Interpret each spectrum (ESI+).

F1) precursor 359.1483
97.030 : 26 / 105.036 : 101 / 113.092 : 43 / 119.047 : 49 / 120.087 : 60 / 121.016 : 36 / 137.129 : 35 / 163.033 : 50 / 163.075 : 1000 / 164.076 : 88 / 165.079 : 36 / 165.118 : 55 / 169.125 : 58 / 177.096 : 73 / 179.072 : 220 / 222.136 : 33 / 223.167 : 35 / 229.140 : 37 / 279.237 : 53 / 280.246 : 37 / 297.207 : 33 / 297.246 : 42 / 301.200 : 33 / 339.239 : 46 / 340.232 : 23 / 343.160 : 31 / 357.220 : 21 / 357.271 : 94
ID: C20H23O6+; most likely C20H22O6 as [M+H]+. No structure assigned. This scan alone may not settle the call. Estimated probability 0.82. Eluted at 6.3 min.

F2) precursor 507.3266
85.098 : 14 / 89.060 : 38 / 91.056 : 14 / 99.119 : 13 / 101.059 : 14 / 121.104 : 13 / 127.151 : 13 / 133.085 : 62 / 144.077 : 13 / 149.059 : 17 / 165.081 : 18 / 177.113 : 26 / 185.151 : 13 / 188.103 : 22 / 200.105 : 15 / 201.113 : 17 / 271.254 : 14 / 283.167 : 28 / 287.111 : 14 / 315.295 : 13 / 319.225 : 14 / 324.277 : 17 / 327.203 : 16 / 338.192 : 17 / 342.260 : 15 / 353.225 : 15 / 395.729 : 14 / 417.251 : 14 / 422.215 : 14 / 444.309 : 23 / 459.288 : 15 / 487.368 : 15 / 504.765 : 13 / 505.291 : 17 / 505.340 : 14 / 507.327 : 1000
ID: Fragments with one fitting formula: 89.060 C4H9O2+. Formula: undetermined. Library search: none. Eluted at 6.4 min.

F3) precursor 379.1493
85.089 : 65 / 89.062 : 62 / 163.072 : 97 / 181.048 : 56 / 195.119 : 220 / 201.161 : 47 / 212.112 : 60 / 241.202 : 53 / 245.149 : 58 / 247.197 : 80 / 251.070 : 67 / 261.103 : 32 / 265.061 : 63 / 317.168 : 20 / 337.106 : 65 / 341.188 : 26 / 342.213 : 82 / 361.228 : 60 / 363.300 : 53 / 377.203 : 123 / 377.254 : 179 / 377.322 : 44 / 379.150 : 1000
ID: Losses from the precursor: C3H6 to 337.106. Best ion formula, uncertain: C21H24NaO5+. Another ion of the same compound would help confirm this. Eluted at 6.5 min.

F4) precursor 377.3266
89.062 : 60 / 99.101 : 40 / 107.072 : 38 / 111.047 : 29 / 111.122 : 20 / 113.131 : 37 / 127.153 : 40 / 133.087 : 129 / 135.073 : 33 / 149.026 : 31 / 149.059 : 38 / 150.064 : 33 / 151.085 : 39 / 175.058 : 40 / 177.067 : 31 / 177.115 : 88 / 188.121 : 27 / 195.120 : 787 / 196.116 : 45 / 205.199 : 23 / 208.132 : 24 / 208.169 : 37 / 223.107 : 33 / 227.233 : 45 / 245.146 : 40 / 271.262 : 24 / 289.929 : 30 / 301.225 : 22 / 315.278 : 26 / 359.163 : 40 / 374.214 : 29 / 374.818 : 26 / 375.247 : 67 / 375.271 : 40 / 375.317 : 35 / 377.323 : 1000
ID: Best ion formula, uncertain: C21H45O5+. Eluted at 6.6 min.

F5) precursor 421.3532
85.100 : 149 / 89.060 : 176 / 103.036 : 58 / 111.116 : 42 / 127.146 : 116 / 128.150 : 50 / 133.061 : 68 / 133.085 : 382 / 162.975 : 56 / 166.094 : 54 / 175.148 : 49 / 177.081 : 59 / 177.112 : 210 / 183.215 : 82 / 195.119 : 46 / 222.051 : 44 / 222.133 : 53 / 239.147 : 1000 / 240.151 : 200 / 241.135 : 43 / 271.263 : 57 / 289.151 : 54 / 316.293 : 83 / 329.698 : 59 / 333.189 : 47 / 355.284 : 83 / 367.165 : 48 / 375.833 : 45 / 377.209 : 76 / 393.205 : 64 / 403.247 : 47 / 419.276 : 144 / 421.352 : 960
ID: C23H49O6+; most likely C23H48O6 as [M+H]+. No structure assigned. This scan alone may not settle the call. Estimated probability 0.89. Eluted at 6.6 min.
Structure candidates for C23H48O6 [M+H]+, most likely first: 2-[2-[2-[2-(2-tridecoxyethoxy)ethoxy]ethoxy]ethoxy]ethanol, CCCCCCCCCCCCCOCCOCCOCCOCCOCCO, p=31%; CCCCCCCOCCOCCOCCOCCOCCOCCCCCC, p=7%; CCCCCCCCOCCOCCOCCOCCOCCOCCCCC, p=3%; CCCCCCCCC(CCCC)OCCOCCOCCOCCOCCO, p=3%; not listed, p=56%

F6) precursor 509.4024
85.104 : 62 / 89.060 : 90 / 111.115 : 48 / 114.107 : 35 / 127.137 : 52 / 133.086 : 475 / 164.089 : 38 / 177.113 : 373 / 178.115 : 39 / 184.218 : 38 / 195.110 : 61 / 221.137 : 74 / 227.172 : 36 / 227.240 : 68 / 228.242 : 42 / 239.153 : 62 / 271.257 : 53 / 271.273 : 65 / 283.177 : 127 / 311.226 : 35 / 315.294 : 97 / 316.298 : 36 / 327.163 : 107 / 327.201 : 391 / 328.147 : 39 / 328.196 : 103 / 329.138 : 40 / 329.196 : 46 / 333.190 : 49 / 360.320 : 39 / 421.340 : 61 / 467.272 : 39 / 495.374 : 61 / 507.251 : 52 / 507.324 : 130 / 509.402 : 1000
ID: Main product ions: 327.201 C14H31O8+, 283.177 C12H27O7+. Best ion formula, uncertain: C27H57O8+. Estimated probability 0.77. Eluted at 6.6 min.
Structure candidates for C27H56O8 [M+H]+, most likely first: CCCCCCCOCCOCCOCCOCCOCCOCCOCCOCCCCCC, p=14%; CCCCCCCCOCCOCCOCCOCCOCCOCCOCCOCCCCC, p=9%; CCCCCCCCCCCCCOCCOCCOCCOCCOCCOCCOCCO, p=6%; CCCCCCCCC(CCCC)OCCOCCOCCOCCOCCOCCOCCO, p=6%; CCCCCCCCCCCCC(COCCOCCOCCOCCOCCOCCO)OC, p=6%; not listed, p=59%

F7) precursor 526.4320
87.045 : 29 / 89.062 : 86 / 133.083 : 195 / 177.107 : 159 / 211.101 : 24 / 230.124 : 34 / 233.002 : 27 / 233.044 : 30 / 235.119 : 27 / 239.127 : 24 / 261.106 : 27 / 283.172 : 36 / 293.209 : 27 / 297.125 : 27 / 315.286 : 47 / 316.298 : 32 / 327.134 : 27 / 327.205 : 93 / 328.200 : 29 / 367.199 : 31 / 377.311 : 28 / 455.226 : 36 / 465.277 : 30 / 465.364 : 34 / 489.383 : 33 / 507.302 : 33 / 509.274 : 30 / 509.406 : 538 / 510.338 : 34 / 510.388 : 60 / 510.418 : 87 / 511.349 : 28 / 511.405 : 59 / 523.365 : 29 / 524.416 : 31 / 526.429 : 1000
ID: Losses from the precursor: NH3 to 509.406. Best ion formula, uncertain: C27H60NO8+. Another ion of the same compound would help confirm this. Eluted at 6.6 min.

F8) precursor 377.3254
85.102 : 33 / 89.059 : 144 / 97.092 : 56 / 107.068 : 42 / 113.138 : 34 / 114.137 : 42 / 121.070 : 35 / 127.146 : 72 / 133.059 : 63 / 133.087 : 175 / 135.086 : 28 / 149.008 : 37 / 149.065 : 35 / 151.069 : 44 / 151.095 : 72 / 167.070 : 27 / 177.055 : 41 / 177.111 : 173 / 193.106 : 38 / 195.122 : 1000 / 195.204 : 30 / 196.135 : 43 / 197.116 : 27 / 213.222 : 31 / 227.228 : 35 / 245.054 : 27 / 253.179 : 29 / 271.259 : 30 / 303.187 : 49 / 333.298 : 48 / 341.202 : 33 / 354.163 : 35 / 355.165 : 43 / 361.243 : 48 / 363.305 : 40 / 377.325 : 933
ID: Tentatively 2-[2-[2-(2-tridecoxyethoxy)ethoxy]ethoxy]ethanol, CCCCCCCCCCCCCOCCOCCOCCOCCO or a related isomer (C21H44O5, [M+H]+). Estimated probability 0.53. Eluted at 6.6 min.
Structure candidates for C21H44O5 [M+H]+, most likely first: 2-[2-[2-(2-tridecoxyethoxy)ethoxy]ethoxy]ethanol, CCCCCCCCCCCCCOCCOCCOCCOCCO, p=53%; 2-[2-[2-[2-(11-methyldodecoxy)ethoxy]ethoxy]ethoxy]ethanol, CC(C)CCCCCCCCCCOCCOCCOCCOCCO, p=4%; not listed, p=43%

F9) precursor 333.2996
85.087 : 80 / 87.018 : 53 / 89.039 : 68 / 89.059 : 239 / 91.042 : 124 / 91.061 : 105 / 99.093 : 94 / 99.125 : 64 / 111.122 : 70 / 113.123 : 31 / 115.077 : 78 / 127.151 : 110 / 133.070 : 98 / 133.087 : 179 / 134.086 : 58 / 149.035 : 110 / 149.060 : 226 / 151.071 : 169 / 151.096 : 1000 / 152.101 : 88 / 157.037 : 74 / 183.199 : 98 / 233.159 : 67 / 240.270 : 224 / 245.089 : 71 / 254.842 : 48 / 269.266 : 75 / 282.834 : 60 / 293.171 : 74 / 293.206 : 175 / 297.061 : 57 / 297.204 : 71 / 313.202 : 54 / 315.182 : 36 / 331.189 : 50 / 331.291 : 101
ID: Assigned ions: 151.096 C6H15O4+, 115.077 C6H11O2+. C19H41O4+; most likely C19H40O4 as [M+H]+. No structure assigned. Likely class: Organooxygen compounds. Estimated probability 0.83. Eluted at 6.6 min.
Structure candidates for C19H40O4 [M+H]+, most likely first: 2-[2-(2-tridecoxyethoxy)ethoxy]ethanol, CCCCCCCCCCCCCOCCOCCOCCO, p=38%; 1-[2-[2-(2-hexoxyethoxy)ethoxy]ethoxy]heptane, CCCCCCCOCCOCCOCCOCCCCCC, p=5%; 2-[2-(2-tridecan-6-yloxyethoxy)ethoxy]ethanol, CCCCCCCC(CCCCC)OCCOCCOCCO, p=3%; 2-[2-[2-(11-methyldodecoxy)ethoxy]ethoxy]ethanol, CC(C)CCCCCCCCCCOCCOCCOCCO, p=3%; not listed, p=51%

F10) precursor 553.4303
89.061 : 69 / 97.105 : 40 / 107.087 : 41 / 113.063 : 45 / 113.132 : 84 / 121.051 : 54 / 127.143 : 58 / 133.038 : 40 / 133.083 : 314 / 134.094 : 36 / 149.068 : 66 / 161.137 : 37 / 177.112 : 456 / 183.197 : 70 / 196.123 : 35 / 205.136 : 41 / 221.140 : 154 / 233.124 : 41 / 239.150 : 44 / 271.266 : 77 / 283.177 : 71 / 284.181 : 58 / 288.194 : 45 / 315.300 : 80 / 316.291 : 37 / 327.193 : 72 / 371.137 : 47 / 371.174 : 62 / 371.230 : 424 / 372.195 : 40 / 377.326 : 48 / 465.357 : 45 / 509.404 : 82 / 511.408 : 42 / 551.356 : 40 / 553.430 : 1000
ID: Best ion formula, uncertain: C29H61O9+. This scan alone may not settle the call. Estimated probability 0.70. Eluted at 6.6 min.

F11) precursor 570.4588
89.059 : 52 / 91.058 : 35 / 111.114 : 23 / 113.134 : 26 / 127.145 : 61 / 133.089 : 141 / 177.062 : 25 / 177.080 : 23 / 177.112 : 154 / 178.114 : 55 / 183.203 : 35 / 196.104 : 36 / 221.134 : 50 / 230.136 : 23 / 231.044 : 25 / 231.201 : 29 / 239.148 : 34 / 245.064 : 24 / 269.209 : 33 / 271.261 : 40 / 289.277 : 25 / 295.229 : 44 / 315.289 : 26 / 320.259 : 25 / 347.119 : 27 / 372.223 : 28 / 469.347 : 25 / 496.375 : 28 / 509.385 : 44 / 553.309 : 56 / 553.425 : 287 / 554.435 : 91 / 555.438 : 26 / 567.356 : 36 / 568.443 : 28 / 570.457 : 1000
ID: Ion formula C29H64NO9+; adduct and structure open. This scan alone may not settle the call. Estimated probability 0.90. Eluted at 6.6 min.

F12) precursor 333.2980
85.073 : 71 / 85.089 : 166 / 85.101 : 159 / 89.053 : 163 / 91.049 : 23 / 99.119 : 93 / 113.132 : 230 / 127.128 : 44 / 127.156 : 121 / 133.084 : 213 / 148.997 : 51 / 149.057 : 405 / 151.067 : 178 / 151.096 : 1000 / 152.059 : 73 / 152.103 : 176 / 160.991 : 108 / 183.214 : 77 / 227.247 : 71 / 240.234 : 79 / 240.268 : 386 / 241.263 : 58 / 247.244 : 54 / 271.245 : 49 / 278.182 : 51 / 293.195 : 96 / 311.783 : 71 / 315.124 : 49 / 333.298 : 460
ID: Fragments: 247.244 C18H31+, 151.096 C6H15O4+, 113.132 C8H17+, 85.101 C6H13+. Best ion formula, uncertain: C19H41O4+. Eluted at 6.6 min.

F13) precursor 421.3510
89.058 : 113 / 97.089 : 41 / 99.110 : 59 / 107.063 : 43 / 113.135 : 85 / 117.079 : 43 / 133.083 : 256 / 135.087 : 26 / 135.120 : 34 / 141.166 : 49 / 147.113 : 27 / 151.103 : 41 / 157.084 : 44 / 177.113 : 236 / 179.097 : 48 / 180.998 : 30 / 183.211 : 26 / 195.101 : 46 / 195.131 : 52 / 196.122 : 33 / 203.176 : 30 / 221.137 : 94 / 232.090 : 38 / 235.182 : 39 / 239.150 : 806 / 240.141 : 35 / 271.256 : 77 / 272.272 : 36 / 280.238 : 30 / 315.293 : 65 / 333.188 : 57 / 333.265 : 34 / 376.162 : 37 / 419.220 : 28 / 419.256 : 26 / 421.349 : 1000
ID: Best ion formula, uncertain: C23H49O6+. Estimated probability 0.60. Eluted at 6.6 min.

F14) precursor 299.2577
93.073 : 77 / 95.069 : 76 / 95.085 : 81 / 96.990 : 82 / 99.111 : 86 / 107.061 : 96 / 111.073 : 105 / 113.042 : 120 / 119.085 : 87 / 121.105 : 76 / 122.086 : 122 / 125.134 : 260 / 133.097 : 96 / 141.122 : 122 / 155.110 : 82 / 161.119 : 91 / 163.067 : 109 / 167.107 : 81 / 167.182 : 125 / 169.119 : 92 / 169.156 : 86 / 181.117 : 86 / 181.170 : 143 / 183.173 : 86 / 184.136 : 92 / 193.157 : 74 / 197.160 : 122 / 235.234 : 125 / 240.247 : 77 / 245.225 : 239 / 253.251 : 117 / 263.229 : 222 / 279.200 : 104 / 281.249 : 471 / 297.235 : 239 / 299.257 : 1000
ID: Losses from the precursor: H2O to 281.249, CH2O2 to 253.251, 3 H2O to 245.225. Ion formula C18H35O3+; adduct and structure open. Possibly formed in the source. Eluted at 6.7 min.

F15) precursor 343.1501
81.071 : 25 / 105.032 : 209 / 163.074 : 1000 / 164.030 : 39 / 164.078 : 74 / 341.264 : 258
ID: [M+H]+ of C20H22O5; best candidate, uncertain: Di(propylene glycol) dibenzoate, CC(COCC(C)OC(=O)c1ccccc1)OC(=O)c1ccccc1. This scan alone may not settle the call. Estimated probability 0.56. Eluted at 6.7 min.
Structure candidates for C20H22O5 [M+H]+, most likely first: Di(propylene glycol) dibenzoate, CC(COCC(C)OC(=O)c1ccccc1)OC(=O)c1ccccc1, p=56%; 2-(2-benzoyloxypropoxy)propyl benzoate, CC(COC(=O)c1ccccc1)OCC(C)OC(=O)c1ccccc1, p=10%; 3-(3-benzoyloxypropoxy)propyl benzoate, O=C(OCCCOCCCOC(=O)c1ccccc1)c1ccccc1, p=9%; 2-(1-benzoyloxypropan-2-yloxy)propyl benzoate, CC(COC(=O)c1ccccc1)OC(C)COC(=O)c1ccccc1, p=8%; not listed, p=17%

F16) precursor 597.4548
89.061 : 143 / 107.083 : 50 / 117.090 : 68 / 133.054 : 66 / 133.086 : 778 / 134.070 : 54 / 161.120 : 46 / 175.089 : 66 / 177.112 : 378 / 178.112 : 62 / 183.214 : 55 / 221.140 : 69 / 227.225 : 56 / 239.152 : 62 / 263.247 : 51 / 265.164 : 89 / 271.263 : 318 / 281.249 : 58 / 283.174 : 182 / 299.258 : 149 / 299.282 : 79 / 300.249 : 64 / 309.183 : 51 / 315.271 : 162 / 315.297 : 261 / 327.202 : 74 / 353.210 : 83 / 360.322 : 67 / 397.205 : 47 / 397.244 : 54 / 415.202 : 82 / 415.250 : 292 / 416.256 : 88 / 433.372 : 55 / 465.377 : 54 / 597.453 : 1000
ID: Best ion formula, uncertain: C31H65O10+. Likely class: Organooxygen compounds. Estimated probability 0.83. Eluted at 6.7 min.
Structure candidates for C31H64O10 [M+H]+, most likely first: CCCCCCCCCCCCCOCCOCCOCCOCCOCCOCCOCCOCCOCCO, p=18%; CCCCCCCC(CCCCC)OCCOCCOCCOCCOCCOCCOCCOCCOCCO, p=10%; CC(C)CCCCCCCCCCOCCOCCOCCOCCOCCOCCOCCOCCOCCO, p=3%; not listed, p=69%

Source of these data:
Source given for the study: environmental samples
Instrument: maXis
Setting: temperate forest facility
Method: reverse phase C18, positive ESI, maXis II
Treatment: cadaver decomposition
Material: soil swab near human cadaver
Project: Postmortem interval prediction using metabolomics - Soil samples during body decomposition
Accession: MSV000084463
